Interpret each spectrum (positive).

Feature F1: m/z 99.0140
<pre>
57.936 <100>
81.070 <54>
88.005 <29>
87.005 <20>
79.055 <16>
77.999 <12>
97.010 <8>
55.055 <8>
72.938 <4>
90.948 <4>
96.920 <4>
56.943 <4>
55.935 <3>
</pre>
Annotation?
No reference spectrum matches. Formula: undetermined. RT 22.4 min.

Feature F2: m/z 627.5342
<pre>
95.086 <100> [C7H11+]
81.070 <72> [C6H9+]
57.071 <70> [C4H9+]
71.086 <65> [C5H11+]
67.055 <48> [C5H7+]
85.102 <47> [C6H13+]
91.055 <42> [C7H7+]
93.070 <40> [C7H9+]
109.101 <39> [C8H13+]
119.086 <37> [C9H11+]
105.070 <35> [C8H9+]
79.055 <30> [C6H7+]
83.086 <26> [C6H11+]
133.101 <25> [C10H13+]
</pre>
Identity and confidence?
Tentative composition C41H71O4+. RT 22.4 min.

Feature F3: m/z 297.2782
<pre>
83.086 <100> [C6H11+]
135.117 <94> [C10H15+]
97.102 <87> [C7H13+]
81.070 <83> [C6H9+]
247.242 <81>
69.070 <81> [C5H9+]
57.071 <79> [C4H9+]
121.101 <75> [C9H13+]
95.086 <73> [C7H11+]
107.086 <55> [C8H11+]
149.132 <53> [C11H17+]
71.086 <50> [C5H11+]
111.117 <49> [C8H15+]
109.102 <43> [C8H13+]
</pre>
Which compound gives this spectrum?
A weak lead: FA 18:1 methyl ester, C19H36O2, [M+H]+. RT 22.4 min.

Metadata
Organism or sample type: Caenorhabditis elegans
Instrument: Q Exactive HF
Material: worm body (endo-metabolome)
Genotype: wild type (N2)
Method: MS2 acquisition: top5
Study: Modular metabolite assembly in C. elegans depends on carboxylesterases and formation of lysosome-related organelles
